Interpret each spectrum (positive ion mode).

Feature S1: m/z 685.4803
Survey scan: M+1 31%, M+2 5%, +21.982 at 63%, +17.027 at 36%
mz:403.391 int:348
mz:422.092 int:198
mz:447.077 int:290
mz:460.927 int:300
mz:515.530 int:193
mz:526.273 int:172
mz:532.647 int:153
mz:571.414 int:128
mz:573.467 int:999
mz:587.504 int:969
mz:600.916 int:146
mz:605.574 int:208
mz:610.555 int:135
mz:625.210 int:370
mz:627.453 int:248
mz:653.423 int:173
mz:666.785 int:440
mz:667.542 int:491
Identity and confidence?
Probably PA 35:3, C38H69O8P, as [M+H]+. Much of the strong signal is not assigned to this ion. Observed at 42.5 min. Energy setting: 35.

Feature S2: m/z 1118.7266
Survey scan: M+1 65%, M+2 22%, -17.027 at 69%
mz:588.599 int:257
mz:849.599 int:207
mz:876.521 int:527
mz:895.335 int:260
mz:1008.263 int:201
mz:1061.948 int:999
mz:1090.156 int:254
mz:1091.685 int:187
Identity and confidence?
Ion formula probably C60H96N9O11+. This ion alone may not settle the call. Much of the strong signal is not assigned to this ion. Observed at 42.5 min. Energy setting: 35.

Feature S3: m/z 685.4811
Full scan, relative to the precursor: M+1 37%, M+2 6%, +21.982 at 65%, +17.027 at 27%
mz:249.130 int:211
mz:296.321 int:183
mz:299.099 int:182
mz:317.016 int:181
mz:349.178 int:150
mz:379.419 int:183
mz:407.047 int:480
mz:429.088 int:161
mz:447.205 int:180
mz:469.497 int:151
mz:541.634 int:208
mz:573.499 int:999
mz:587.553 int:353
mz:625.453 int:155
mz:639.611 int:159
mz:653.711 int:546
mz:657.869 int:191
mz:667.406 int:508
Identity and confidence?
Ion formula probably C38H70O8P+. This scan alone may not settle the call. Much of the strong signal is not assigned to this ion. Observed at 42.5 min. Energy setting: 35.

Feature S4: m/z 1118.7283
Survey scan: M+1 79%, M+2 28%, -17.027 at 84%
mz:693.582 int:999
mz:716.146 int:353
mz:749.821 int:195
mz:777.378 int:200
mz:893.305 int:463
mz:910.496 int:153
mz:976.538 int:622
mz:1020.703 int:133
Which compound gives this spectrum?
Ion formula probably C60H96N9O11+. This ion alone may not settle the call. Much of the strong signal is not assigned to this ion. Observed at 42.5 min. Energy setting: 35.

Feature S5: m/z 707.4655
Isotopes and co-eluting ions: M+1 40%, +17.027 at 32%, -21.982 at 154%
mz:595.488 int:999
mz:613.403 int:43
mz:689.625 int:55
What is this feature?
Ion formula probably C38H69NaO8P+. This ion alone may not settle the call. Observed at 42.5 min. Energy setting: 35.

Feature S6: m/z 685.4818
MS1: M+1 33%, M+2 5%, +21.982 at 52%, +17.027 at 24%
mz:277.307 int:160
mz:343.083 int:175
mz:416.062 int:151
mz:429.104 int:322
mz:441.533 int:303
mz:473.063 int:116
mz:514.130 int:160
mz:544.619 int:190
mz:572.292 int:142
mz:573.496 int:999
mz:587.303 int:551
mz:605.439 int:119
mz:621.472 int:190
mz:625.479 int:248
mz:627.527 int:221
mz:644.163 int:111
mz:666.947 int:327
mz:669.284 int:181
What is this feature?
Ion formula probably C38H70O8P+. This scan alone may not settle the call. Much of the strong signal is not assigned to this ion. Observed at 42.6 min. Energy setting: 35.

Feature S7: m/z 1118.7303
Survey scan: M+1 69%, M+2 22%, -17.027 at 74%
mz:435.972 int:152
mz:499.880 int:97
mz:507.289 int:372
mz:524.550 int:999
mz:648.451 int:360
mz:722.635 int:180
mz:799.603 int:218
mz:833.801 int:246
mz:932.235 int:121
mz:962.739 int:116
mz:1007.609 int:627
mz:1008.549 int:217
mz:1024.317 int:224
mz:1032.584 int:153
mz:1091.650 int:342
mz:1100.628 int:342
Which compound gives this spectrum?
Ion formula probably C60H96N9O11+. This ion alone may not settle the call. Much of the strong signal is not assigned to this ion. Observed at 42.6 min. Energy setting: 35.

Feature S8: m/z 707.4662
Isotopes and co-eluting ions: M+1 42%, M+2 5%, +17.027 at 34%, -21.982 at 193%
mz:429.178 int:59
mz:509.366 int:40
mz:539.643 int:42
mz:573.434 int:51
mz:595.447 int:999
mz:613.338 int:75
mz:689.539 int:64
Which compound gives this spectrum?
Tentatively the lipid PA 35:3 (C38H69O8P, [M+Na]+). This ion alone may not settle the call. Observed at 42.6 min. Energy setting: 35.

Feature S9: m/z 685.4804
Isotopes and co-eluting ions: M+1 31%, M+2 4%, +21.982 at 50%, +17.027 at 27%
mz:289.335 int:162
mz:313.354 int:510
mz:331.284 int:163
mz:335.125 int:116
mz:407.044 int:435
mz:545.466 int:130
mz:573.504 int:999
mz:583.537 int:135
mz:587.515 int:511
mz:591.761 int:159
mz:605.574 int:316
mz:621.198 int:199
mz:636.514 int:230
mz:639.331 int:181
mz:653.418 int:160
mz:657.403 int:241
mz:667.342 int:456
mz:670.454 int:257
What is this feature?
Ion formula probably C38H70O8P+. This scan alone may not settle the call. Much of the strong signal is not assigned to this ion. Observed at 42.6 min. Energy setting: 35.

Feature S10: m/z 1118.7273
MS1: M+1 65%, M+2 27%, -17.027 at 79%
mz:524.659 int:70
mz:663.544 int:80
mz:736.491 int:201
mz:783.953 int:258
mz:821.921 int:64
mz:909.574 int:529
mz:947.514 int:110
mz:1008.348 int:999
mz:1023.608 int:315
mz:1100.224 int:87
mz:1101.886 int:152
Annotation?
Ion formula probably C60H96N9O11+. This ion alone may not settle the call. Much of the strong signal is not assigned to this ion. Observed at 42.6 min. Energy setting: 35.

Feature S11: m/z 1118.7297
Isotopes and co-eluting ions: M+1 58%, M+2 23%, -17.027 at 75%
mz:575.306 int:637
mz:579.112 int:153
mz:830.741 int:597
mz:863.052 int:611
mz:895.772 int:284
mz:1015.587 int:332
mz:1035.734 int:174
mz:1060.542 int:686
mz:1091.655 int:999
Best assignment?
Ion formula probably C60H96N9O11+. This ion alone may not settle the call. Much of the strong signal is not assigned to this ion. Observed at 42.6 min. Energy setting: 35.

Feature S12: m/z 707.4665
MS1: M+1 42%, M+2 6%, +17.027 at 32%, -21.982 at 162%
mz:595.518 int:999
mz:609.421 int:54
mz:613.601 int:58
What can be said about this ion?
Ion formula probably C38H69NaO8P+. This ion alone may not settle the call. Much of the strong signal is not assigned to this ion. Observed at 42.7 min. Energy setting: 35.

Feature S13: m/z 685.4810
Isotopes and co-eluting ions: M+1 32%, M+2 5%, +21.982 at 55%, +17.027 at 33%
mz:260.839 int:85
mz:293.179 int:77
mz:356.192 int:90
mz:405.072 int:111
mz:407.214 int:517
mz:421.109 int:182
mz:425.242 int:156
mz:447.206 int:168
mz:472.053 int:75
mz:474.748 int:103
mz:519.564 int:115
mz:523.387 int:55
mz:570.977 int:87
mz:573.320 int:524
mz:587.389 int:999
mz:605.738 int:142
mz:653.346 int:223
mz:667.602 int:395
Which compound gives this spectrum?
Ion formula probably C38H70O8P+. This scan alone may not settle the call. Much of the strong signal is not assigned to this ion. Observed at 42.7 min. Energy setting: 35.

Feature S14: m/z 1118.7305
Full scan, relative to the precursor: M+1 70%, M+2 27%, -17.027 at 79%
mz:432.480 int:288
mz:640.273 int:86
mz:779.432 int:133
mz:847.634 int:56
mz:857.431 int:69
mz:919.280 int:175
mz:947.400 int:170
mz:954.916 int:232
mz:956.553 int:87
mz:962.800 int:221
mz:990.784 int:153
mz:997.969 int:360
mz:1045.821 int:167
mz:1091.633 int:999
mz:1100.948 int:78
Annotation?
Ion formula probably C60H96N9O11+. This ion alone may not settle the call. Much of the strong signal is not assigned to this ion. Observed at 42.7 min. Energy setting: 35.

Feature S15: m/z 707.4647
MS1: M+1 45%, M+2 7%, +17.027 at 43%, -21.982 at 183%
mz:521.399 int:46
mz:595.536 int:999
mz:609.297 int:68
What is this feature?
Ion formula probably C38H69NaO8P+. This ion alone may not settle the call. Much of the strong signal is not assigned to this ion. Observed at 42.7 min. Energy setting: 35.

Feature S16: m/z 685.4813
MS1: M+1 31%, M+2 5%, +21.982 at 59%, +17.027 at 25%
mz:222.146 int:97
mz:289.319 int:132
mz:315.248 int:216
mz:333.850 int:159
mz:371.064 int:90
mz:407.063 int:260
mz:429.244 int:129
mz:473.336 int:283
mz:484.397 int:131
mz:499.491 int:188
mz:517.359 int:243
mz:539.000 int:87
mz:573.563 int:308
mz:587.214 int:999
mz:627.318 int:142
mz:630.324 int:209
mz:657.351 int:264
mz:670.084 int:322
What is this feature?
Ion formula probably C38H70O8P+. This scan alone may not settle the call. Much of the strong signal is not assigned to this ion. Observed at 42.7 min. Energy setting: 35.

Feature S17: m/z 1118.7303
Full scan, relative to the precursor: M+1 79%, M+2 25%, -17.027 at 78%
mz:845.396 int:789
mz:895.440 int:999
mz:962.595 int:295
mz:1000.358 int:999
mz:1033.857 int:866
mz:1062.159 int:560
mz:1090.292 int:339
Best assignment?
Ion formula probably C60H96N9O11+. This ion alone may not settle the call. Much of the strong signal is not assigned to this ion. Observed at 42.7 min. Energy setting: 35.

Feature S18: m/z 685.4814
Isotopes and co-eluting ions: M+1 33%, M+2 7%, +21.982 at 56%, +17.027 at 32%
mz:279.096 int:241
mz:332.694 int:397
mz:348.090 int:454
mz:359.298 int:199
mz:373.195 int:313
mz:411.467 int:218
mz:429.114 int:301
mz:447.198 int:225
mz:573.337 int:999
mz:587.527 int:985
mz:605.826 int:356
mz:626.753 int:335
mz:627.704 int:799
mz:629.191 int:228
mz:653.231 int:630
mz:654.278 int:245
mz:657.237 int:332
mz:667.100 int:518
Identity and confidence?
Ion formula probably C38H70O8P+. This scan alone may not settle the call. Much of the strong signal is not assigned to this ion. Observed at 42.7 min. Energy setting: 35.

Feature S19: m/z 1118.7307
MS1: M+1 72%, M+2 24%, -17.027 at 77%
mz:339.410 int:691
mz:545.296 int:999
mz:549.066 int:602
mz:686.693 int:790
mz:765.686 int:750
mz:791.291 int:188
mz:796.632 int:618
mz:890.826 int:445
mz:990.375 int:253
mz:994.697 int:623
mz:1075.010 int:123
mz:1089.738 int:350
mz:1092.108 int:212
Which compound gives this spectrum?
Ion formula probably C60H96N9O11+. This ion alone may not settle the call. Much of the strong signal is not assigned to this ion. Observed at 42.7 min. Energy setting: 35.

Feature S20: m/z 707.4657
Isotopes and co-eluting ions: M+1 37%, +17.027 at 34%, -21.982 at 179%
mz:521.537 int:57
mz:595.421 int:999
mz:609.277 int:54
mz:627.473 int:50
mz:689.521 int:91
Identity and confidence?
Ion formula probably C38H69NaO8P+. This ion alone may not settle the call. Observed at 42.7 min. Energy setting: 35.

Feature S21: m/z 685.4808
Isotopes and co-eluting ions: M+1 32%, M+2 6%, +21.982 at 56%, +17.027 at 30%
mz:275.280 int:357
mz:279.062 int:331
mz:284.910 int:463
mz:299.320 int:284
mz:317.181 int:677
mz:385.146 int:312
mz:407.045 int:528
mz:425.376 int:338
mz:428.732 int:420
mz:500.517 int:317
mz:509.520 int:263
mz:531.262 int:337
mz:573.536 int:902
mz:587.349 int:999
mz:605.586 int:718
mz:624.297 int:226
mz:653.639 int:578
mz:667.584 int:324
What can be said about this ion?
Ion formula probably C38H70O8P+. This scan alone may not settle the call. Much of the strong signal is not assigned to this ion. Observed at 42.8 min. Energy setting: 35.

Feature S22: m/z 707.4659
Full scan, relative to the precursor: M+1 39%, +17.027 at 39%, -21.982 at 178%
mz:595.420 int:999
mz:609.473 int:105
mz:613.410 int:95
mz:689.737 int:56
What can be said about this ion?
Ion formula probably C38H69NaO8P+. This ion alone may not settle the call. Observed at 42.8 min. Energy setting: 35.

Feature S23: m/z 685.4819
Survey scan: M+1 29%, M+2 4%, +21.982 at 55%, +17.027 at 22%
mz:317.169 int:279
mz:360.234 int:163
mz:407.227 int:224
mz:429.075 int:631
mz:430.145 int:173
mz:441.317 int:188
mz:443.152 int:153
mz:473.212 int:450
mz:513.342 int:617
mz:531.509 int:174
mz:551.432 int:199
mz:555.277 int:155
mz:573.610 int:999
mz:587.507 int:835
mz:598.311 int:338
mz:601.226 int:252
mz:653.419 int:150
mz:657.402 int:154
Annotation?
Ion formula probably C38H70O8P+. Much of the strong signal is not assigned to this ion. Observed at 42.8 min. Energy setting: 35.

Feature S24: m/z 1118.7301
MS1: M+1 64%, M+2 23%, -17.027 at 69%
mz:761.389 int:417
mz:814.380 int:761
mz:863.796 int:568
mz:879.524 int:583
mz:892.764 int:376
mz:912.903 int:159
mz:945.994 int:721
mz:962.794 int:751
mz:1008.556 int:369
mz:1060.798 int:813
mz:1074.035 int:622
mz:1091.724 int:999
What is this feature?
Ion formula probably C60H96N9O11+. This ion alone may not settle the call. Much of the strong signal is not assigned to this ion. Observed at 42.8 min. Energy setting: 35.

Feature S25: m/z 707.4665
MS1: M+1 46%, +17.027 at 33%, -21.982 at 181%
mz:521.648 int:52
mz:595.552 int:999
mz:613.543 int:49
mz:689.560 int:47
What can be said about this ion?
Ion formula probably C38H69NaO8P+. This ion alone may not settle the call. Much of the strong signal is not assigned to this ion. Observed at 42.8 min. Energy setting: 35.

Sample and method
Study organism: Brassica oleracea var. capitata
Instrument: LTQ-FT (Thermo Fisher Scientific)
Sample metadata: cultivar: Kinkei201gou; tissue: leaf; organism: Brassica oleracea var. capitata
Project: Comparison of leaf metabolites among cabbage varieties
